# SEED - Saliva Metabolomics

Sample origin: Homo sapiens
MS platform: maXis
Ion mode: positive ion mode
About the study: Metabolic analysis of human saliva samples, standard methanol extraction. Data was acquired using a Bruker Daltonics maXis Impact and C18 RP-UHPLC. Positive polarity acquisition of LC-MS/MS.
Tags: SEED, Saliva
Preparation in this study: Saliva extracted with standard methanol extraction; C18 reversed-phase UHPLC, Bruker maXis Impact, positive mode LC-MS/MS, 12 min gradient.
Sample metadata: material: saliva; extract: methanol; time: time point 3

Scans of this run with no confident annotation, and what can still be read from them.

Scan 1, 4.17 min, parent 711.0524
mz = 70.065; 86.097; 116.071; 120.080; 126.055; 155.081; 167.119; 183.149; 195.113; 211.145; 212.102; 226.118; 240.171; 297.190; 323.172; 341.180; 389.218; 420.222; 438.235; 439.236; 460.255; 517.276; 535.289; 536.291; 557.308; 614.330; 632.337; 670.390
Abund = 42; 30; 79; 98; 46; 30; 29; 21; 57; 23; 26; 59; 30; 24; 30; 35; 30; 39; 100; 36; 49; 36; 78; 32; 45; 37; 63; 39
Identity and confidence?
Fragments with one fitting formula: 167.119 C9H15N2O+, 116.071 C5H10NO2+, 86.097 C5H12N+, 70.065 C4H8N+. Often a marker: 86.097 (leucine or isoleucine immonium), 70.065 (proline immonium); isomers are possible.

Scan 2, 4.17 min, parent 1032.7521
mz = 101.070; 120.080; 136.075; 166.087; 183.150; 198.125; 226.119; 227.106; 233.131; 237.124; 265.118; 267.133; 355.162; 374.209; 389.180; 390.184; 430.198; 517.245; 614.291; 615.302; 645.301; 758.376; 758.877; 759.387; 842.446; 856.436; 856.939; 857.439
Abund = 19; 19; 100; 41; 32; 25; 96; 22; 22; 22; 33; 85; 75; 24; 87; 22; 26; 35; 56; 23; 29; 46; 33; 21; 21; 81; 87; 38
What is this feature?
Fragments with one fitting formula: 101.070 C4H9N2O+.

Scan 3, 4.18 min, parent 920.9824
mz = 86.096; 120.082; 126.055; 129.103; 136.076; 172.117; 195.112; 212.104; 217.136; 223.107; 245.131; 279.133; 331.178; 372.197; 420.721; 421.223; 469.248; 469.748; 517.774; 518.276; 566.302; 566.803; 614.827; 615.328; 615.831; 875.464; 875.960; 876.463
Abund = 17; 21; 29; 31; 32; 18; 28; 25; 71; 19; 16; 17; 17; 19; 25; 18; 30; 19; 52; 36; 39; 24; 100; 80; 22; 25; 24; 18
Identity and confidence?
Precursor loses CH3NO to 875.960. Fragments with one fitting formula: 129.103 C6H13N2O+, 120.082 C8H10N+, 86.096 C5H12N+. Often a marker: 120.082 (phenylalanine immonium), 86.096 (leucine or isoleucine immonium); isomers are possible.

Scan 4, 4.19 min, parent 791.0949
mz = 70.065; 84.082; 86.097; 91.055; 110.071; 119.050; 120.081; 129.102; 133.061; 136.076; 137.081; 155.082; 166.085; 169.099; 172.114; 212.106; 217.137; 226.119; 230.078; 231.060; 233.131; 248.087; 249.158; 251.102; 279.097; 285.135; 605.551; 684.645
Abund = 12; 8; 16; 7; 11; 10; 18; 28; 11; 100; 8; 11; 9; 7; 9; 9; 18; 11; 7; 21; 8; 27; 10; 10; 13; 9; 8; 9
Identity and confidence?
Fragments with one fitting formula: 120.081 C8H10N+, 91.055 C7H7+, 86.097 C5H12N+, 84.082 C5H10N+, 70.065 C4H8N+. Often a marker: 120.081 (phenylalanine immonium), 86.097 (leucine or isoleucine immonium); isomers are possible.

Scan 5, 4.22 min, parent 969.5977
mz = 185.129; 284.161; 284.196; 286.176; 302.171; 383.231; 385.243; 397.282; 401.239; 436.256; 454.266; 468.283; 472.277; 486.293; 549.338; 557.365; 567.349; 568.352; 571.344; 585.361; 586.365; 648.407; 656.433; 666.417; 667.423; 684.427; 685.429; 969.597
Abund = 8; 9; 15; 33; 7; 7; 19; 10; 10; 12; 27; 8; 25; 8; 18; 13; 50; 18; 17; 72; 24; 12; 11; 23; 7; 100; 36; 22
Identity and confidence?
Ion formula probably C45H81N10O13+.
Peak assignments: 185.129 C9H17N2O2+; 969.597 C45H81N10O13+ (precursor)

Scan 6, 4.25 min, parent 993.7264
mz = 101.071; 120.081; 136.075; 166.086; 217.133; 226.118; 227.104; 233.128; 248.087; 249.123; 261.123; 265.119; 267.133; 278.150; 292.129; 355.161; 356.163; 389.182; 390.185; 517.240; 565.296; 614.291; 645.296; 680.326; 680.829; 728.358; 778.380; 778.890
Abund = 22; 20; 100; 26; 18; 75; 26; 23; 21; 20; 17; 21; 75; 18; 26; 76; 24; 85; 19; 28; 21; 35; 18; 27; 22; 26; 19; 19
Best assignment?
Fragments with one fitting formula: 120.081 C8H10N+, 101.071 C4H9N2O+. Often a marker: 120.081 (phenylalanine immonium); isomers are possible.

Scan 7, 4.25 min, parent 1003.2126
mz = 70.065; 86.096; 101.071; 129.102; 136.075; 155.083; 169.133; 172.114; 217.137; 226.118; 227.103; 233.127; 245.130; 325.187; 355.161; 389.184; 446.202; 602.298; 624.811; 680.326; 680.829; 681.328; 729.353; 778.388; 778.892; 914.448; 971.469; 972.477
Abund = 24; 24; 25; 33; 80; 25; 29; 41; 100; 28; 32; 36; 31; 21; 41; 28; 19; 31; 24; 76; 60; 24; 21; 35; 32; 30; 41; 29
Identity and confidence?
Fragments with one fitting formula: 101.071 C4H9N2O+, 86.096 C5H12N+, 70.065 C4H8N+. Often a marker: 86.096 (leucine or isoleucine immonium), 70.065 (proline immonium); isomers are possible.

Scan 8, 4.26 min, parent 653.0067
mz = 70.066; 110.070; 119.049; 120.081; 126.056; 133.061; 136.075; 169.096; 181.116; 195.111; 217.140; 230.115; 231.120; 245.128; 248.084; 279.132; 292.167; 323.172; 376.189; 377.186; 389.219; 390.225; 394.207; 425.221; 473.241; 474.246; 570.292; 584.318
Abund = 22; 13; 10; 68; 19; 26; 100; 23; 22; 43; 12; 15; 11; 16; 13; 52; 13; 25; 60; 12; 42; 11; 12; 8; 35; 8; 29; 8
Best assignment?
Fragments with one fitting formula: 120.081 C8H10N+, 70.066 C4H8N+. Often a marker: 120.081 (phenylalanine immonium), 70.066 (proline immonium); isomers are possible.

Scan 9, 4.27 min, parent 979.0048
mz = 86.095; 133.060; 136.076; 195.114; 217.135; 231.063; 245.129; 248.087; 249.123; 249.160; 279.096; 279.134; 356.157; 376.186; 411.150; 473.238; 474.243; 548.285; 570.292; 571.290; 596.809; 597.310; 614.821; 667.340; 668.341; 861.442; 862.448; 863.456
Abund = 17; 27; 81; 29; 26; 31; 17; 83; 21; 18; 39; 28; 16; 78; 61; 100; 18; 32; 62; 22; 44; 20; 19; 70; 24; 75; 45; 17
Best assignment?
Fragments with one fitting formula: 86.095 C5H12N+. Often a marker: 86.095 (leucine or isoleucine immonium); isomers are possible.

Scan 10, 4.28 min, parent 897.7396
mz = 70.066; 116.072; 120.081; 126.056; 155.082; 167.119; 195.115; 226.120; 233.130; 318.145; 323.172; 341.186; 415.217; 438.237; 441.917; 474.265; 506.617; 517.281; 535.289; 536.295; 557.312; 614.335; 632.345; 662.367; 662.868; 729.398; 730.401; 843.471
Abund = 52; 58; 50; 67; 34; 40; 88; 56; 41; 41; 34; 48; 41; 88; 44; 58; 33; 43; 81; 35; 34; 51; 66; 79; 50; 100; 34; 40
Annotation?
Fragments with one fitting formula: 167.119 C9H15N2O+, 126.056 C6H8NO2+, 116.072 C5H10NO2+, 70.066 C4H8N+. Often a marker: 70.066 (proline immonium); isomers are possible.

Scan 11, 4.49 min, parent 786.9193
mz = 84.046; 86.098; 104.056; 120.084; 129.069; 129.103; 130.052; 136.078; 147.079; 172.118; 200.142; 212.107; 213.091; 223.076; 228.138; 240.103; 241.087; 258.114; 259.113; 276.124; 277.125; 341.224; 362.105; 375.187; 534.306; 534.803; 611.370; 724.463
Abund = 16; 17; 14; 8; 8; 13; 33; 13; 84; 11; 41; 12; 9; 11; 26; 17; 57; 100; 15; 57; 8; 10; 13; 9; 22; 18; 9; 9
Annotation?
Fragments with one fitting formula: 129.103 C6H13N2O+, 84.046 C4H6NO+. Often a marker: 84.046 (glutamate or glutamine fragment); isomers are possible.

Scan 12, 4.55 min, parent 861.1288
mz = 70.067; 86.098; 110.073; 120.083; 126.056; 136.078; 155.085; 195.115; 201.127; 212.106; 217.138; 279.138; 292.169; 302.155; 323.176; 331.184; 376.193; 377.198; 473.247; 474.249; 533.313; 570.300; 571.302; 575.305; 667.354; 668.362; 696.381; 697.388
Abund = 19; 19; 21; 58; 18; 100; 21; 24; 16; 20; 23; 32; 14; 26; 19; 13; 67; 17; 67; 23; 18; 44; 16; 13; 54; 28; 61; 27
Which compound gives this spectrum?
Fragments with one fitting formula: 126.056 C6H8NO2+, 70.067 C4H8N+. Often a marker: 70.067 (proline immonium); isomers are possible.

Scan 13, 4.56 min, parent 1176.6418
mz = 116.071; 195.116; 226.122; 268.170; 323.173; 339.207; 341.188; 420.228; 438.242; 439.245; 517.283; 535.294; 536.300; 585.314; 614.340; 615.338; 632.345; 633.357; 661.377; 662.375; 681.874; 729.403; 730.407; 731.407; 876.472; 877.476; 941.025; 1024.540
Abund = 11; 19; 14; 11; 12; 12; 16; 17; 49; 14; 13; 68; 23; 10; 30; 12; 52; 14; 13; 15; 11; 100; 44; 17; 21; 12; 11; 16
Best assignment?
Fragments with one fitting formula: 116.071 C5H10NO2+.

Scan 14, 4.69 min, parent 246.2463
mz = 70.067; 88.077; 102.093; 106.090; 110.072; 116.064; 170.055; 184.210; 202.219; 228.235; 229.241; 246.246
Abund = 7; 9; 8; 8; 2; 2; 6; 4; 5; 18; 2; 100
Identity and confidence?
Precursor loses H2O to 228.235.

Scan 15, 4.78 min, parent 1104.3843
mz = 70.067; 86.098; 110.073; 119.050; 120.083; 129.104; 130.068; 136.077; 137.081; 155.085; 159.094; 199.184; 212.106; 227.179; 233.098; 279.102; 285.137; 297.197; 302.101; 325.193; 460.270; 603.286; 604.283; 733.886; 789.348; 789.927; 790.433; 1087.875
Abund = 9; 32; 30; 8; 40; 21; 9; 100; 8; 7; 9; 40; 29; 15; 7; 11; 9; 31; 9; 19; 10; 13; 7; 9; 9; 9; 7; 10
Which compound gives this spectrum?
Fragments with one fitting formula: 136.077 C8H10NO+. Often a marker: 136.077 (tyrosine immonium); isomers are possible.
